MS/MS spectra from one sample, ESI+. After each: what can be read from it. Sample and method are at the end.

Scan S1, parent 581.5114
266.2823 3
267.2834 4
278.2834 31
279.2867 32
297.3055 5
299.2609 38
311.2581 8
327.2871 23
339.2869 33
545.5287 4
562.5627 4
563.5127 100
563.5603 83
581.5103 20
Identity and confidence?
Best ion formula, uncertain: C36H69O5+. Much of the strong signal is not assigned to this ion. Observed at 458 s.

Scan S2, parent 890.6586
146.9810 1 C2H5NaO4P+
279.1585 2 C16H23O4+
313.2736 1 C19H37O3+
339.2906 1 C21H39O3+
577.5215 3 C37H69O4+
591.5361 1 C38H71O4+
612.5559 5 C37H74NO5+
685.6122 2
707.5885 11
831.5824 13 C47H85NaO8P+ (C3H9N lost)
832.6705 1
890.6617 100 C50H94NNaO8P+ (precursor)
Annotation?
Likely formula C50H94NO8P ([M+Na]+, ion C50H94NNaO8P+). Class: Glycerophospholipids. (p = 0.90). Observed at 475 s.

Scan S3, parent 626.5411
326.2743 3
327.2537 13 C19H35O4+
328.2933 2
339.2873 3 C21H39O3+
340.2913 5
341.2954 4
353.2681 28 C21H37O4+
355.2846 42 C21H39O4+
363.3236 2 C24H43O2+
381.2996 14 C23H41O4+
549.4883 29 C35H65O4+ (C2H7NO2 lost)
591.5232 31 C37H69NO4+•
609.5228 4
626.5377 100 C37H72NO6+ (precursor)
Identity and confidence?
Best ion formula, uncertain: C37H72NO6+. (p = 0.89). Observed at 476 s.

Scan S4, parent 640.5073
265.2530 2
266.2559 3
339.2892 50 C21H39O3+
340.2930 68
341.2958 56 C22H42Cl+
603.5367 6
604.5394 13
605.5409 100 C38H71NO4+•
623.5527 16
What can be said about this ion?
Best ion formula, uncertain: C38H71ClNO4+. (p = 0.68). Observed at 484 s.

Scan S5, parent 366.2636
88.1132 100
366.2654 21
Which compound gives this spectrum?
Best ion formula, uncertain: C21H36NO4+. This scan alone may not settle the call. Observed at 493 s.

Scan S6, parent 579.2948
301.1407 100 C16H22NaO4+
577.7004 3
579.2951 18 C32H44NaO8+ (precursor)
Which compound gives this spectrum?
Best ion formula, uncertain: C32H44NaO8+. This scan alone may not settle the call. (p = 0.77). Observed at 498 s.

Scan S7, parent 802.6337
184.0735 31 C5H15NO4P+
661.6135 100 C43H81O4+ (C2H8NO4P lost)
Identity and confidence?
Composition C45H89NO8P+; not identified further. Class: Glycerophospholipids. (p = 0.99). Observed at 505 s.

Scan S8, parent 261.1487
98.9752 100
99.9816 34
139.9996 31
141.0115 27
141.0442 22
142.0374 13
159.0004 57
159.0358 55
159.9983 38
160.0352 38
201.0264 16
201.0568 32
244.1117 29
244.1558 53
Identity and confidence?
Unknown. Observed at 521 s.

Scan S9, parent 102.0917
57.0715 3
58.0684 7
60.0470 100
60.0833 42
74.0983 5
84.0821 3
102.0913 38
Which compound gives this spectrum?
Best ion formula, uncertain: C5H12NO+. Observed at 526 s.

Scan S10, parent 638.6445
252.2684 2
266.2846 2
270.2795 4 C17H36NO+
284.2939 5 C18H38NO+
302.3048 2
339.2892 13 C21H39O3+
354.3743 4 C23H48NO+
368.3910 2
602.6254 4 C41H80NO+ (2 H2O lost)
603.5350 17
620.6361 83 C41H82NO2+ (H2O lost)
638.6443 100 C41H84NO3+ (precursor)
What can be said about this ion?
Likely the lipid Cer 41:0;O2 (C41H83NO3, [M+H]+). (p = 0.78). Observed at 530 s.

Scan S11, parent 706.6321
184.0713 3
327.2932 3
339.2877 5
341.3039 7 C21H41O3+
353.3067 3
355.3226 5
381.3372 3
391.3185 3
405.3342 8 C24H46NaO3+
407.3546 4
419.3531 3
671.5979 100
689.6104 23
706.6319 100 C42H85NNaO5+ (precursor)
Annotation?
Best ion formula, uncertain: C42H85NNaO5+. Another ion of the same compound would help confirm this. (p = 0.90). Observed at 531 s.

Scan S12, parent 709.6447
59.0626 38
381.3008 24 C23H41O4+
382.3040 31
409.3321 78 C25H45O4+
410.3353 100
438.3668 7
576.5056 6
603.5352 8
604.5392 78 C39H72O4+•
632.5694 26 C41H76O4+•
632.6299 19 C42H82NO2+ (CH3NO3 lost)
633.6355 14
650.6481 5 C42H84NO3+ (CHNO2 lost)
692.5912 7
Best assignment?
Composition C43H85N2O5+; not identified further. Another ion of the same compound would help confirm this. (p = 0.95). Observed at 533 s.

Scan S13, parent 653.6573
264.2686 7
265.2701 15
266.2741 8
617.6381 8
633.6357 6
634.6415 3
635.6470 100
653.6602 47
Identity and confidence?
Candidate ion formulas, none certain: C41H85N2O3+ 0.68; C46H85O+ 0.32. The first would be C41H84N2O3 as [M+H]+. If C41H85N2O3+: fragment formulas: 635.6470 C41H83N2O2+, 264.2686 C18H34N+. Precursor loses H2O to 635.6470. Observed at 537 s.

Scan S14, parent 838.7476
521.4559 49 C33H61O4+
523.4719 7 C33H63O4+
539.4564 3
547.4709 28
548.4771 3
549.4882 100 C35H65O4+
551.4960 5
575.5022 27
576.5060 4
577.5159 22 C37H69O4+
579.5274 3
803.7123 36 C51H95O6+ (H2O + NH3 lost)
821.7201 28 C51H97O7+ (NH3 lost)
838.7457 82 C51H100NO7+ (precursor)
Best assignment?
Likely formula C51H96O7 ([M+NH4]+, ion C51H100NO7+). Class: Glycerolipids. (p = 0.94). Observed at 540 s.

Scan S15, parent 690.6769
264.2640 4
278.2829 7 C19H36N+
292.3015 7 C20H38N+
304.2982 4
305.2247 4
306.3131 4
369.3530 46 C27H45+
408.3756 5
549.4917 7
575.5083 4
654.6567 8 C45H84NO+ (2 H2O lost)
655.5871 5
672.6638 100 C45H86NO2+ (H2O lost)
673.5707 5
Identity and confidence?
A weak lead: Cer 45:2;O2, C45H87NO3, [M+H]+. (p = 0.51). Observed at 548 s.

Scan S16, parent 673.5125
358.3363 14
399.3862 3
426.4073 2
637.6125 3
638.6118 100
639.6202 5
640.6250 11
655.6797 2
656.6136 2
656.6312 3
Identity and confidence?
Likely inorganic or metal-containing ion. (p = 0.80). Observed at 555 s.

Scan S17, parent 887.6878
88.1130 4
548.4838 5
574.4911 7
575.5004 6
576.5077 17
587.4671 10
588.4672 18
601.5208 5 C39H69O4+
602.5184 17
603.5336 48
604.5390 100
605.5320 11 C42H69O2+
827.6082 5
870.7258 13
Annotation?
Likely formula C59H92O4 ([M+Na]+, ion C59H92NaO4+). Another ion of the same compound would help confirm this. (p = 0.81). Observed at 579 s.

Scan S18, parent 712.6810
299.2622 6
313.2716 15 C19H37O3+
327.2890 10 C20H39O3+
425.3960 14 C27H53O3+
439.4149 18 C28H55O3+
453.4267 7
467.4105 3
495.4377 3
677.6437 100 C44H85O4+ (H2O + NH3 lost)
695.6597 8
712.6770 55 C44H90NO5+ (precursor)
Annotation?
Best ion formula, uncertain: C44H90NO5+. Observed at 583 s.

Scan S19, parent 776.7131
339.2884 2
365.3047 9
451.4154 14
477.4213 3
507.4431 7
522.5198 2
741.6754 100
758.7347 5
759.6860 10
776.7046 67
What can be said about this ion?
Precursor loses NH3 to 759.6860, H2O + NH3 to 741.6754. Observed at 583 s.

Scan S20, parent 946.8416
575.5049 5 C37H67O4+
577.5200 13 C37H69O4+
601.5188 18 C39H69O4+
603.5331 27 C39H71O4+
605.5465 3
629.5505 61 C41H73O4+
630.5555 4
631.5621 21 C41H75O4+
647.5283 17
657.5837 8 C43H77O4+
673.5403 8
893.7946 7 C59H105O5+ (2 H2O + NH3 lost)
911.8061 100 C59H107O6+ (H2O + NH3 lost)
929.8129 15 C59H109O7+ (NH3 lost)
What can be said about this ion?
Best ion formula, uncertain: C59H112NO7+. Observed at 584 s.

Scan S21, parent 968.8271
591.5005 16 C37H67O5+
603.5353 30
617.5165 23 C39H69O5+
621.4893 29
622.4924 100
623.4929 97
627.5344 53
629.5505 33
643.5271 14
655.5651 27
669.5443 55 C41H74NaO5+
697.5081 22
933.7940 53
951.7996 72 C59H108NaO7+ (NH3 lost)
Identity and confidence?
Best ion formula, uncertain: C59H111NNaO7+. Another ion of the same compound would help confirm this. (p = 0.79). Observed at 585 s.

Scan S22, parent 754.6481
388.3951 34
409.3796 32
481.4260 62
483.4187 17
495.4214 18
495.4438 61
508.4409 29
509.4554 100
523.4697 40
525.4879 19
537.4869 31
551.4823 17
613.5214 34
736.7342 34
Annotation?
No confident match or formula. Observed at 585 s.

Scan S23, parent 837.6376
88.1125 11
89.1164 1
538.4604 1
549.4844 7 C35H65O4+
550.4901 14 C37H67K+•
552.4998 1
577.5189 6 C37H69O4+
578.5176 18 C39H71K+•
652.5380 1
755.6503 1
820.7015 1
820.7457 1
834.9614 1
837.6387 100 C51H90KO6+ (precursor)
Annotation?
Best ion formula, uncertain: C51H90KO6+. Observed at 586 s.

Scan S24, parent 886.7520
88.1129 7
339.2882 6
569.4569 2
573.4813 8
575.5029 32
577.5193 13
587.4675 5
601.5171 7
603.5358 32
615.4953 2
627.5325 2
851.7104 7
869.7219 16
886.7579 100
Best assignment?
Precursor loses NH3 to 869.7219, H2O + NH3 to 851.7104. Low-mass fragments fit 88.1129 C5H14N+. Observed at 587 s.

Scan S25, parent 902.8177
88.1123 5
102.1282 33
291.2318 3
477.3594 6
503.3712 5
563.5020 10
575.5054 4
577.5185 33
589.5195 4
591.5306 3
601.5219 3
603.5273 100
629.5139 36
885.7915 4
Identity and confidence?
Composition C57H108NO6+; not identified further. Observed at 597 s.

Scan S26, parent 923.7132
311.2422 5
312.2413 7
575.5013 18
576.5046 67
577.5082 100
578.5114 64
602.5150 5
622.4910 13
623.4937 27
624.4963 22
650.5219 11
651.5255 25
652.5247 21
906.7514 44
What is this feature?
Composition C59H96NaO6+; not identified further. Another ion of the same compound would help confirm this. Observed at 602 s.

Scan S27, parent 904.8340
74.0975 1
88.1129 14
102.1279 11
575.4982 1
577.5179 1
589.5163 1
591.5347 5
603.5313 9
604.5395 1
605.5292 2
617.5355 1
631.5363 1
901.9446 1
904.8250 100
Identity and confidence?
Low-mass fragments fit 102.1279 C6H16N+, 88.1129 C5H14N+. Observed at 610 s.

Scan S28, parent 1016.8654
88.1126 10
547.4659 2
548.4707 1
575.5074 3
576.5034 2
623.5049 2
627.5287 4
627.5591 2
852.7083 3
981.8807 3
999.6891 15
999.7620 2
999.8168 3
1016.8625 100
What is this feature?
Best ion formula, uncertain: C66H114NO6+. Observed at 610 s.

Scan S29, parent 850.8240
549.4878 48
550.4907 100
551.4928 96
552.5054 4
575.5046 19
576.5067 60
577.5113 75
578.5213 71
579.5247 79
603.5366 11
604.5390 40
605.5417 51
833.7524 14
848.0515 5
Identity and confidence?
Best ion formula, uncertain: C54H108NO5+. The call may need more than this one scan. Observed at 621 s.

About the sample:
Organism or sample type: Homo sapiens
Sample metadata: genotype: PNPLA3 knockdown (shRNA); material: HuH-7_Lok liver cell line cells; strain: HuH-7_Lok; treatment: BSA-oleate; medium: delipidated serum DMEM; dose: 200 µM oleate for 24 h
Study: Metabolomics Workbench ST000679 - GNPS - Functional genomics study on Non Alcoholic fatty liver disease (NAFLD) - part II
